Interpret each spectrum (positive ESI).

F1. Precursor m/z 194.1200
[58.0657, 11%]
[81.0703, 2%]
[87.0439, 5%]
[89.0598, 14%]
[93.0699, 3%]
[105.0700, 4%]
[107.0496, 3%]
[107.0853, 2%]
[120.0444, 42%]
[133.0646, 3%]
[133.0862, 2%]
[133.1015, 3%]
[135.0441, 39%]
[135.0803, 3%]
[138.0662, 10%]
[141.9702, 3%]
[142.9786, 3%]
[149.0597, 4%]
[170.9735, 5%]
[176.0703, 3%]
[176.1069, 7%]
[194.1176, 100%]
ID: C11H16NO2+; most likely C11H15NO2 as [M+H]+. No structure assigned. Confidence 0.84. RT 0.7 min.

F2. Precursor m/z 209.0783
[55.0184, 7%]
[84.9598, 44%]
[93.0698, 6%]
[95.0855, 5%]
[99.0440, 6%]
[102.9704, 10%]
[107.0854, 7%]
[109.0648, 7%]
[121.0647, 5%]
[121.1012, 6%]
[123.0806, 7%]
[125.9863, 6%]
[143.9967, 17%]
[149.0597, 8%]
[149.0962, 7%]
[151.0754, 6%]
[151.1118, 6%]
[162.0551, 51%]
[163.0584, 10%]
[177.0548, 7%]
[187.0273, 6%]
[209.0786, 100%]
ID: Ion formula C9H14NaO4+; adduct and structure open. Another ion of the same compound would help confirm this. Much of the strong signal is not assigned to this ion. RT 0.8 min.

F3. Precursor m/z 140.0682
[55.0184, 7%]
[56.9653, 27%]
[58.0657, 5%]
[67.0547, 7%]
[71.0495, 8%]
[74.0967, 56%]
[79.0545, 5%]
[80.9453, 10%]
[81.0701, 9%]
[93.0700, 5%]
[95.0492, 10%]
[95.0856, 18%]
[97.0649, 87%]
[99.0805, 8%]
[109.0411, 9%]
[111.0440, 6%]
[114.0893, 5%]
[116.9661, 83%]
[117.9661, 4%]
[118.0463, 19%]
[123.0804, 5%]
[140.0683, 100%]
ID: Ion formula probably C5H11NNaO2+. The call may need more than this one scan. Much of the strong signal is not assigned to this ion. RT 0.8 min.

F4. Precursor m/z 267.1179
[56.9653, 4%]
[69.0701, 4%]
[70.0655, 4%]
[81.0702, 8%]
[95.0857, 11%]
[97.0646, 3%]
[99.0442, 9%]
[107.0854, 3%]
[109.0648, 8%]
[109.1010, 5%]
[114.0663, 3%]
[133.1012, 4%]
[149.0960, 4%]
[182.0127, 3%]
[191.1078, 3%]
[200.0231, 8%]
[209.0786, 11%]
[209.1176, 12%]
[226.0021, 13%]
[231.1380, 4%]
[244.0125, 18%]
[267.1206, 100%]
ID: Small ions: 109.1010 C8H13+, 95.0857 C7H11+, 81.0702 C6H9+, 70.0655 C4H8N+, 69.0701 C5H9+. RT 0.7 min.

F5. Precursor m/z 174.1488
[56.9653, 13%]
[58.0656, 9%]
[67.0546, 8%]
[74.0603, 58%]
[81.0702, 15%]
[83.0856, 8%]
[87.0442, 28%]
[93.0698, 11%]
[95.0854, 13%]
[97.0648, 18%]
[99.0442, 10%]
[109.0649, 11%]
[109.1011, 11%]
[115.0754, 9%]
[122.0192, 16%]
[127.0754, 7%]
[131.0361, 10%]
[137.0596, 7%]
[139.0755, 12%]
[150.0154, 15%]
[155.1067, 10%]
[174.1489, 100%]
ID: Neutral losses: C3H9N to 115.0754, C3H9NO2 to 83.0856. [M+H]+ of C9H19NO2; a weak lead is CC1(C)CC(O)CC(C)(C)N1O or something close to it. Confidence 0.53. RT 0.7 min.
Candidates for C9H19NO2 [M+H]+, with the chance of each: CC1(C)CC(O)CC(C)(C)N1O, p=37% | other, p=63%

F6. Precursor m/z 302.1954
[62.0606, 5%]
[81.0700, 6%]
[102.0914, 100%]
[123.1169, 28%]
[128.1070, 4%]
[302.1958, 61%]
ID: [M+H]+ of C15H27NO5; best candidate, uncertain: CC1(C)CC(OC(=O)CCC(=O)O)CC(C)(C)N1CCO. Confidence 0.65. RT 0.8 min.
Candidates for C15H27NO5 [M+H]+, with the chance of each: CC1(C)CC(OC(=O)CCC(=O)O)CC(C)(C)N1CCO, p=65% | CC1(C)CC(O)CC(C)(C)N1CCOC(=O)CCC(=O)O, p=5% | CCON1C(C)(C)CC(OC(=O)CCC(=O)O)CC1(C)C, p=4% | CC(O)N1C(C)(C)CC(OC(=O)CCC(=O)O)CC1(C)C, p=3% | other, p=23%

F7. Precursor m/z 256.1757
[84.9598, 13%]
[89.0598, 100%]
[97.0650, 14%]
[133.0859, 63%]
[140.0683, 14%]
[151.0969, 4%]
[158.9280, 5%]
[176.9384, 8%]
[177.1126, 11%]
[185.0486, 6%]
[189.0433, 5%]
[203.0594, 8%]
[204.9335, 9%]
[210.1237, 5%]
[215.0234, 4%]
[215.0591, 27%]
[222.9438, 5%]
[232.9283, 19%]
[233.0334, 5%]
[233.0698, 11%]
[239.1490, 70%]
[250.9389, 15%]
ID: Neutral losses: NH3 to 239.1490. [M+NH4]+ of C10H22O6; best candidate, uncertain: pentaethylene glycol, OCCOCCOCCOCCOCCO. Confidence 0.53. RT 0.7 min.
Candidates for C10H22O6 [M+NH4]+, with the chance of each: pentaethylene glycol, OCCOCCOCCOCCOCCO, p=53% | other, p=47%

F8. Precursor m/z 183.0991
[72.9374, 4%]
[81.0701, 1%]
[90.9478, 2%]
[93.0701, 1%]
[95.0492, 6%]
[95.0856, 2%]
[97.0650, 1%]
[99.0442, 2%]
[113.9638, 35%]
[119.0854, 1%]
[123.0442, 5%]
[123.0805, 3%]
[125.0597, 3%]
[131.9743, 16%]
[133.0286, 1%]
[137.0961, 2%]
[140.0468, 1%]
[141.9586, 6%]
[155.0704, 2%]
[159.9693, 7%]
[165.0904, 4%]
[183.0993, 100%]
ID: Ion formula probably C6H11N6O+. This scan alone may not settle the call. RT 0.9 min.

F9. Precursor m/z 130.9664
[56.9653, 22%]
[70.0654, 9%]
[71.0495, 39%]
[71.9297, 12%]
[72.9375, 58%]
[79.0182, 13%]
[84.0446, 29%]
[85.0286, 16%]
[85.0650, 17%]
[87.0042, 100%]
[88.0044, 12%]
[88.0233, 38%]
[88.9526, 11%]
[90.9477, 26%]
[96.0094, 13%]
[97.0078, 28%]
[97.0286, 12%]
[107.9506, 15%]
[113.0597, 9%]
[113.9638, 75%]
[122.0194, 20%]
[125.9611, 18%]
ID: Reads as iron adduct ion (FeC2H5NO2+). Confidence 0.97. RT 0.7 min.

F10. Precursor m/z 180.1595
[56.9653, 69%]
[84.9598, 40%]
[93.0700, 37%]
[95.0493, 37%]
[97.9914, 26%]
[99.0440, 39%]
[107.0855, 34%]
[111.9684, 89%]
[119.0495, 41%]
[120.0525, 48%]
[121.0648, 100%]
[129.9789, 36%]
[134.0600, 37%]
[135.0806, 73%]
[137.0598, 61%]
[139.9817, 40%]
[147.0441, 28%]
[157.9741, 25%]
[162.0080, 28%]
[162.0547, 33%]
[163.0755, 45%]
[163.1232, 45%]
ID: Ion formula probably C8H22NO3+. Another ion of the same compound would help confirm this. Much of the strong signal is not assigned to this ion. RT 0.7 min.

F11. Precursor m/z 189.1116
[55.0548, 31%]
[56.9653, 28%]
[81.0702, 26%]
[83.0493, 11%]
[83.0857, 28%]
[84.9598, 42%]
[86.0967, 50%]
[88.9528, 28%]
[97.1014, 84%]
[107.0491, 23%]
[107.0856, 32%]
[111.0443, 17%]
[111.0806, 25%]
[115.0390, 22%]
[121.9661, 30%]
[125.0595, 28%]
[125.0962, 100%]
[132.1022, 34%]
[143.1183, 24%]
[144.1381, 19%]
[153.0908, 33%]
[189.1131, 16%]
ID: Neutral losses: 2 H2O to 153.0908. Small ions: 97.1014 C7H13+, 86.0967 C5H12N+, 83.0857 C6H11+, 81.0702 C6H9+, 55.0548 C4H7+. RT 0.7 min.

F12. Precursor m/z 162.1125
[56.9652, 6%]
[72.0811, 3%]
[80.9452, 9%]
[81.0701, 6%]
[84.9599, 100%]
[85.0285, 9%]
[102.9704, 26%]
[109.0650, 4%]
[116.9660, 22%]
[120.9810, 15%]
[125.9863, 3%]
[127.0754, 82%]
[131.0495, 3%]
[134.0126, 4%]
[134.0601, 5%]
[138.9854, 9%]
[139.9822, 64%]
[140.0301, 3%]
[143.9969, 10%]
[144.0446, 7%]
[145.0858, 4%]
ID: Neutral losses: H2O + NH3 to 127.0754. C7H16NO3+; most likely C7H12O3 as [M+NH4]+. No structure assigned. Much of the strong signal is not assigned to this ion. RT 0.7 min.

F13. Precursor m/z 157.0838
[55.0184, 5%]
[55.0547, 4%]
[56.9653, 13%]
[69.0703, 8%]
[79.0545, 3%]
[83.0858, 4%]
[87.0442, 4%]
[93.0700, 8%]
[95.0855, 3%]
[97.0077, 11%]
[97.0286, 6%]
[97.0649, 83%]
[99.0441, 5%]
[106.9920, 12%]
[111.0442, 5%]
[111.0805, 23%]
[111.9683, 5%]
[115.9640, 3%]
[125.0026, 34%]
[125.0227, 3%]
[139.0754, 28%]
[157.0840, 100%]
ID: Ion formula probably C6H14NaO3+. This scan alone may not settle the call. RT 0.8 min.

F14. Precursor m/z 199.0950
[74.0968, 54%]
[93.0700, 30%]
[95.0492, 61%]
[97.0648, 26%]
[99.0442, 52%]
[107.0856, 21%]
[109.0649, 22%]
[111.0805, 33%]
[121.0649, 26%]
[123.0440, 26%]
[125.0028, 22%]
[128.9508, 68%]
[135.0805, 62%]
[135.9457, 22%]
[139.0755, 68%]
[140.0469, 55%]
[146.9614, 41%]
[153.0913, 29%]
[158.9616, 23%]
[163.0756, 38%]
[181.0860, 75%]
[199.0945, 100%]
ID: Small ions: 107.0856 C8H11+, 93.0700 C7H9+. RT 0.6 min.

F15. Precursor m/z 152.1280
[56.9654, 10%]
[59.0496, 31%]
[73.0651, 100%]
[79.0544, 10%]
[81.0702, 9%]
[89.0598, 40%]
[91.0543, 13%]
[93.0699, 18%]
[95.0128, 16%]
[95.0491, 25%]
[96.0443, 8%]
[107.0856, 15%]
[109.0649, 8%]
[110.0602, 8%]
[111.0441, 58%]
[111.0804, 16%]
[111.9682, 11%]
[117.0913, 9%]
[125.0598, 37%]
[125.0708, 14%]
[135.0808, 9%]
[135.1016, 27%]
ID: Neutral losses: NH3 to 135.1016. [M+NH4]+ of C6H14O3; best candidate, uncertain: 2-(2-Ethoxyethoxy)ethanol, CCOCCOCCO. RT 0.7 min.

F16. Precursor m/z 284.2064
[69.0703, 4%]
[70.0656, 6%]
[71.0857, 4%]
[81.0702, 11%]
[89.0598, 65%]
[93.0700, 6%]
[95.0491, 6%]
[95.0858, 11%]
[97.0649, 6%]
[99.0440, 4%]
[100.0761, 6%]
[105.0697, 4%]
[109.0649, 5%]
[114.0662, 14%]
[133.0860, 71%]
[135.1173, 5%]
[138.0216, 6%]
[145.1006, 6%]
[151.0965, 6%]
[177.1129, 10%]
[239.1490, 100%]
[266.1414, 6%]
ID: Neutral losses: C2H7N to 239.1490. C12H30NO6+; most likely C12H26O6 as [M+NH4]+. No structure assigned. Class: Organooxygen compounds. Confidence 0.86. RT 0.7 min.
Candidates for C12H26O6 [M+NH4]+, with the chance of each: 3,6,9,12,15-Pentaoxaheptadecan-1-ol, CCOCCOCCOCCOCCOCCO, p=54% | other, p=46%

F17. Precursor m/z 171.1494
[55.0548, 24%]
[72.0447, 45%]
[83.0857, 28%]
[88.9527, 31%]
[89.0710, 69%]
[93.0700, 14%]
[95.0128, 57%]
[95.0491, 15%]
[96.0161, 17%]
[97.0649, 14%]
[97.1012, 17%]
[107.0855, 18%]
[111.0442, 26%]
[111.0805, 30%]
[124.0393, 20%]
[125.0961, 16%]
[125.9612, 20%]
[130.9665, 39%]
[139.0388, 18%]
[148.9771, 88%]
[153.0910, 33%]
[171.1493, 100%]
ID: Ion formula probably C9H19N2O+. Much of the strong signal is not assigned to this ion. RT 0.7 min.

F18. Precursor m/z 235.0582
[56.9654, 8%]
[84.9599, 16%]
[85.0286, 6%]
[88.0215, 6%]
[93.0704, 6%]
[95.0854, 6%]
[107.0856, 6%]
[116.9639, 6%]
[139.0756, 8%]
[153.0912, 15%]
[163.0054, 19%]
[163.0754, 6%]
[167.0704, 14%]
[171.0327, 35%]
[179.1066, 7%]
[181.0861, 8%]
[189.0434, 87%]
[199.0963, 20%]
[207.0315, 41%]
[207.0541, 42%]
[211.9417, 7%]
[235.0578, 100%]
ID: Ion formula probably C10H12NaO5+. This scan alone may not settle the call. Much of the strong signal is not assigned to this ion. RT 0.8 min.

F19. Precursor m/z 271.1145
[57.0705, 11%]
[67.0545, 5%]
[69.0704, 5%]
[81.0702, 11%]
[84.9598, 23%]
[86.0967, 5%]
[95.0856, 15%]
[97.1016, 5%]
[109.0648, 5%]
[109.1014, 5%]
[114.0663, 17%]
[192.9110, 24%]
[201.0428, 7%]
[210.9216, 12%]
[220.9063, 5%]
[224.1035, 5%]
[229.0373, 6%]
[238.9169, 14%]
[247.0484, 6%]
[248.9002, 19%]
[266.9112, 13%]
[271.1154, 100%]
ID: Small ions: 95.0856 C7H11+, 81.0702 C6H9+, 69.0704 C5H9+, 67.0545 C5H7+, 57.0705 C4H9+. RT 0.7 min.

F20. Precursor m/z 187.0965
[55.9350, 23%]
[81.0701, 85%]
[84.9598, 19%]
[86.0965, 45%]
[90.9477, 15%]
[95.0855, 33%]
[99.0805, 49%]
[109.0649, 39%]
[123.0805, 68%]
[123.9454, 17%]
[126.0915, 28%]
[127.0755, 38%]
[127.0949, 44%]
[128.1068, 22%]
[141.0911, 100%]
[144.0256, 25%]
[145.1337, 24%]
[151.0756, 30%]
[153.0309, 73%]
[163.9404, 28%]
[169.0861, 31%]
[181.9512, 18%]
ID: Neutral losses: H2O to 169.0861, 2 H2O to 151.0756, CH2O2 to 141.0911, C2H4O2 to 127.0755. Small ions: 95.0855 C7H11+, 81.0701 C6H9+. RT 0.8 min.

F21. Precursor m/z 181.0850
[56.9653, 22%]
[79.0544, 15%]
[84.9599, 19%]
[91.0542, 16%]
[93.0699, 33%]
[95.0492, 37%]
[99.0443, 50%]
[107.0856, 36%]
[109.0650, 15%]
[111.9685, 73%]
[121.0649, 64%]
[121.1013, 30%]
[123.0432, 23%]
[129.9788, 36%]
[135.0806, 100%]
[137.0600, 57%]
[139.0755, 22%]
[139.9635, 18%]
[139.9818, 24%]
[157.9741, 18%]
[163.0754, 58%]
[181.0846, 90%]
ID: Neutral losses: H2O to 163.0754, CH2O2 to 135.0806, C2H4O2 to 121.0649, C2H2O3 to 107.0856. Small ions: 107.0856 C8H11+, 93.0699 C7H9+, 91.0542 C7H7+, 79.0544 C6H7+. RT 0.7 min.

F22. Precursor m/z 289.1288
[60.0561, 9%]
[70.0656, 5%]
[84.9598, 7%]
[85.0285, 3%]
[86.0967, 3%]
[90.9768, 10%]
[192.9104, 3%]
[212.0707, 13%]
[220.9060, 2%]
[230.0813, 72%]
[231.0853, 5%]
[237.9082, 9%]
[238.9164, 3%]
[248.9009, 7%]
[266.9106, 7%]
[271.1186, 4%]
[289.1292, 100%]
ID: Ion formula probably C14H17N4O3+. Confidence 0.63. RT 0.7 min.

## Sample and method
Organism: Homo sapiens
Instrument: Q Exactive
Study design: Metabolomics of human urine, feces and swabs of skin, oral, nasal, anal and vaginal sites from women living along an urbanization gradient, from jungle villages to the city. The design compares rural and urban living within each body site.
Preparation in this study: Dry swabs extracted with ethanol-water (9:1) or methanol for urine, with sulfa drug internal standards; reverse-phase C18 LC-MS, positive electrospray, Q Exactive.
Sample metadata: material: vagina; clinical group: healthy; method: C18 positive ESI, Q Exactive; extract: ethanol-water (9:1)
Data set: Amerindians UrbanizationGradient
